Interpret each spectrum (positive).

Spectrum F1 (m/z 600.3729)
{"mz": [600.3751,424.2917,305.1829,245.1132,213.1246,197.1294,169.1340,129.1028,98.0605,86.0967,84.0816,84.0451,72.0816,70.0660], "relInt": [0.907,0.037,0.063,0.046,0.042,0.278,0.367,0.916,0.039,0.039,0.583,0.054,0.281,1.000], "assignment": ["C27H50N7O8+ precursor","","C12H25N4O5+","","C10H17N2O3+","C10H17N2O2+","C9H17N2O+","C6H13N2O+","","","C5H10N+","C4H6NO+","C4H10N+","C4H8N+"]}
Result: Tentative composition C27H50N7O8+. RT = 2.4 min

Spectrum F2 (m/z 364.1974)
{"mz": [364.1978,328.1408,281.1510,202.1077,168.0658,140.0712,130.0866,127.0399,120.0815,109.0289,90.0557,85.0292,81.0343,70.0660], "relInt": [0.528,0.214,0.239,0.457,0.460,0.219,0.250,0.208,0.274,0.289,0.357,0.222,0.202,1.000], "assignment": ["C16H30NO8+ precursor","","","C9H16NO4+","C8H10NO3+","C7H10NO2+","C6H12NO2+","C6H7O3+","C8H10N+","C6H5O2+","C3H8NO2+","C4H5O2+","C5H5O+","C4H8N+"]}
Result: Tentative composition C16H30NO8+. RT = 2.3 min

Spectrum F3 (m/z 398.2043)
{"mz": [398.2088,267.1100,262.1197,219.0959,218.0934,197.1284,176.0826,156.0772,154.0867,137.0710,137.0600,110.0719,107.0497,70.0659], "relInt": [0.226,0.132,0.239,0.041,0.374,0.064,0.075,0.462,0.098,0.119,0.473,1.000,0.173,0.168], "assignment": ["C17H28N5O6+ precursor","C11H15N4O4+","C13H16N3O3+","","C11H12N3O2+","","C9H10N3O+","C6H10N3O2+","C8H12NO2+","C7H9N2O+","C8H9O2+","C5H8N3+","C7H7O+","C4H8N+"]}
Result: C17H28N5O6+; most likely C17H27N5O6 as [M+H]+. No structure assigned. RT = 2.4 min

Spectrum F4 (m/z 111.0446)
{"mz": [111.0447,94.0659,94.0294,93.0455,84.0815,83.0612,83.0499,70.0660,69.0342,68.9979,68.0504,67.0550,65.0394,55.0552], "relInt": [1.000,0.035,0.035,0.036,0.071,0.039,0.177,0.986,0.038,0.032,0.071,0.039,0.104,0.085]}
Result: Mass differences fit CO to 83.0499, CH2O2 to 65.0394. Small ions: 83.0499 C5H7O+, 65.0394 C5H5+. Formula: undetermined. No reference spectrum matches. RT = 2.8 min

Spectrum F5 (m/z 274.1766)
{"mz": [198.0884,185.1291,161.0924,157.1330,152.0703,152.0569,133.0652,124.0760,107.0496,97.0287,86.0972,86.0606,84.0816,70.0659], "relInt": [0.211,0.293,0.097,0.120,0.197,0.450,0.262,0.115,0.113,0.091,1.000,0.249,0.121,0.116], "assignment": ["","C9H17N2O2+ loss of C3H7NO2","C6H13N2O3+","","","","C9H9O+","C7H10NO+","C7H7O+","C5H5O2+","C5H12N+","C4H8NO+","C5H10N+","C4H8N+"]}
Result: Tentative composition C12H24N3O4+. RT = 2.8 min.
Structure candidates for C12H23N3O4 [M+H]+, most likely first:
18% Leu-Ala-Ala, CC(C)CC(N)C(=O)NC(C)C(=O)NC(C)C(=O)O
11% Ile-Ala-Ala, CCC(C)C(N)C(=O)NC(C)C(=O)NC(C)C(=O)O
6% Ala-Leu-Ala, CC(C)CC(NC(=O)C(C)N)C(=O)NC(C)C(=O)O
65% none of these

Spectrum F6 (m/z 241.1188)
{"mz": [226.1075,225.1238,208.0973,197.1284,196.0973,179.1183,121.0650,112.0762,112.0511,100.0764,97.0291,86.0607,84.0815,70.0659], "relInt": [0.664,0.163,1.000,0.256,0.352,0.154,0.159,0.758,0.892,0.958,0.498,0.191,0.403,0.321], "assignment": ["","","","","C10H14NO3+ loss of CH3NO","C10H15N2O+ loss of CH2O3","C8H9O+","C6H10NO+","","C5H10NO+","C5H5O2+","C4H8NO+","C5H10N+","C4H8N+"]}
Result: C11H17N2O4+; most likely C11H16N2O4 as [M+H]+. No structure assigned. RT = 2.1 min

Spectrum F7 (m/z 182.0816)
{"mz": [182.0809,164.0709,154.0978,154.0863,154.0502,140.1073,137.0801,136.0870,136.0759,122.0606,119.0497,108.0815,94.0658,91.0550], "relInt": [0.392,0.336,0.395,0.117,0.142,0.140,0.119,0.297,1.000,0.583,0.288,0.128,0.472,0.127], "assignment": ["C9H12NO3+ precursor","C9H10NO2+ loss of H2O","","C8H12NO2+ loss of CO","C7H8NO3+ loss of C2H4","","","","C8H10NO+ loss of CH2O2","C7H8NO+ loss of C2H4O2","C8H7O+ loss of CH5NO2","C7H10N+ loss of C2H2O3","C6H8N+ loss of C3H4O3","C7H7+ loss of C2H5NO3"]}
Result: C9H12NO3+; most likely C9H11NO3 as [M+H]+. No structure assigned. RT = 1.9 min.
Structure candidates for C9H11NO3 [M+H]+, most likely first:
12% Tyrosine, NC(Cc1ccc(O)cc1)C(=O)O
88% none of these

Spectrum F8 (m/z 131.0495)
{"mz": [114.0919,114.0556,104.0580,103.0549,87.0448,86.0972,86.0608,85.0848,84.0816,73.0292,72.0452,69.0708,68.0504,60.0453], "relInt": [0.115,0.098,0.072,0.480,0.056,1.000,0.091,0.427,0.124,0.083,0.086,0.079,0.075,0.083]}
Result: Mass differences fit CO to 103.0549. Small ions: 103.0549 C8H7+, 84.0816 C5H10N+. Formula: undetermined. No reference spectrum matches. RT = 2.4 min

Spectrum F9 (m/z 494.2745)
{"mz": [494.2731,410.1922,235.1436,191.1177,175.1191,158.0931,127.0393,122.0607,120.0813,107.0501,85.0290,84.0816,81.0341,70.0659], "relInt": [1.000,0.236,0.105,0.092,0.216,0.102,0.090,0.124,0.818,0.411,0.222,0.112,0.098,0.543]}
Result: Small ions: 158.0931 C6H12N3O2+, 127.0393 C6H7O3+, 122.0607 C7H8NO+, 120.0813 C8H10N+, 107.0501 C7H7O+, 85.0290 C4H5O2+, 84.0816 C5H10N+, 81.0341 C5H5O+, 70.0659 C4H8N+. Possible markers: 120.0813 (phenylalanine immonium), 70.0659 (proline immonium). Formula: undetermined. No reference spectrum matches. RT = 2.4 min

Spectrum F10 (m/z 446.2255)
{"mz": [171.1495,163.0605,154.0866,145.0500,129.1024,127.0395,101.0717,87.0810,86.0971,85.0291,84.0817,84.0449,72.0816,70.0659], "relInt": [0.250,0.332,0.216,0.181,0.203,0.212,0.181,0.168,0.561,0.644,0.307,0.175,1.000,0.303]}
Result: Small ions: 154.0866 C8H12NO2+, 145.0500 C6H9O4+, 127.0395 C6H7O3+, 101.0717 C4H9N2O+, 87.0810 C5H11O+, 86.0971 C5H12N+, 85.0291 C4H5O2+, 84.0817 C5H10N+, 84.0449 C4H6NO+, 72.0816 C4H10N+, 70.0659 C4H8N+. Possible markers: 86.0971 (leucine or isoleucine immonium), 84.0817 (lysine or pipecolate immonium), 84.0449 (glutamate or glutamine fragment). Ranked ion formulas (unconfirmed): C18H32N5O8+ (81% of fragment height). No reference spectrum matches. RT = 2.4 min

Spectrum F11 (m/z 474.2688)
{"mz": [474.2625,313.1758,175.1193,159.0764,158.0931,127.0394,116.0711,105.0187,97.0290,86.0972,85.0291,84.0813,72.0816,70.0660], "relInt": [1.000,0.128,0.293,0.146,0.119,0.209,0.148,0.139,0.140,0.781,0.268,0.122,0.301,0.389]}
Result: Small ions: 158.0931 C6H12N3O2+, 127.0394 C6H7O3+, 116.0711 C5H10NO2+, 105.0187 C3H5O4+, 97.0290 C5H5O2+, 86.0972 C5H12N+, 85.0291 C4H5O2+, 84.0813 C5H10N+, 72.0816 C4H10N+. Possible markers: 86.0972 (leucine or isoleucine immonium), 84.0813 (lysine or pipecolate immonium). Formula: undetermined. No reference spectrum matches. RT = 1.9 min

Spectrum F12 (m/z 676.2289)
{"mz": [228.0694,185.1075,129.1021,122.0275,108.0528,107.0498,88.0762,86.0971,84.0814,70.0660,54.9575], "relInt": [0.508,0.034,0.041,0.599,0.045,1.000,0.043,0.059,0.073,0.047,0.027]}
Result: Small ions: 107.0498 C7H7O+, 86.0971 C5H12N+, 84.0814 C5H10N+. Formula: undetermined. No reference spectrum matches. RT = 2.7 min

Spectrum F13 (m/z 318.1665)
{"mz": [301.1199,232.1082,228.0773,197.1288,171.1134,156.0659,148.0609,143.1181,132.0447,107.0496,86.0972,84.0814,84.0450,72.0816], "relInt": [0.235,0.231,0.232,0.209,0.226,0.295,0.398,0.698,0.230,0.308,1.000,0.212,0.286,0.234], "assignment": ["","","","C10H17N2O2+","C8H15N2O2+","C7H10NO3+","C5H10NO4+","C7H15N2O+","C8H6NO+","C7H7O+","C5H12N+","C5H10N+","C4H6NO+","C4H10N+"]}
Result: Tentative composition C13H24N3O6+. RT = 2.4 min.
Structure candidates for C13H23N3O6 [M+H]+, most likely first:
18% Leu-Gly-Glu, CC(C)CC(N)C(=O)NCC(=O)NC(CCC(=O)O)C(=O)O
18% Gly-Leu-Glu, CC(C)CC(NC(=O)CN)C(=O)NC(CCC(=O)O)C(=O)O
7% Gly-Ile-Glu, CCC(C)C(NC(=O)CN)C(=O)NC(CCC(=O)O)C(=O)O
57% none of these

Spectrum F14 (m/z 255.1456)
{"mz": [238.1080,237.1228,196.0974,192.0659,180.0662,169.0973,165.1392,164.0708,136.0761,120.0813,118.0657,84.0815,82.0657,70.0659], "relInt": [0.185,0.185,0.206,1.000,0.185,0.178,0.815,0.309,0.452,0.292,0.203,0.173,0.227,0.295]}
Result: Small ions: 165.1392 C10H17N2+, 136.0761 C8H10NO+, 120.0813 C8H10N+, 118.0657 C8H8N+, 84.0815 C5H10N+, 82.0657 C5H8N+, 70.0659 C4H8N+. Possible markers: 136.0761 (tyrosine immonium), 120.0813 (phenylalanine immonium), 84.0815 (lysine or pipecolate immonium). Formula: undetermined. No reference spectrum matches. RT = 2.3 min

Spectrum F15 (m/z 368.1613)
{"mz": [368.1622,263.1237,262.1194,157.0811,156.0772,111.0752,110.0719,108.0530,107.0498,95.0611,86.0971,84.0814,83.0609,70.0658], "relInt": [0.580,0.140,0.469,0.076,1.000,0.034,0.739,0.086,0.950,0.040,0.011,0.035,0.016,0.025], "assignment": ["C20H22N3O4+ precursor","","C13H16N3O3+","","C6H10N3O2+","","C5H8N3+","","C7H7O+","C5H7N2+","","","",""]}
Result: Tentative composition C20H22N3O4+. The call may need more than this one scan. RT = 2.6 min.
Structure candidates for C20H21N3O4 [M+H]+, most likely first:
38% Tryptophyltyrosine, NC(Cc1c[nH]c2ccccc12)C(=O)NC(Cc1ccc(O)cc1)C(=O)O
62% none of these

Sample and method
Sample origin: Cyrtopodium glutiniferum
Mass spectrometer: Q Exactive Plus
Preparation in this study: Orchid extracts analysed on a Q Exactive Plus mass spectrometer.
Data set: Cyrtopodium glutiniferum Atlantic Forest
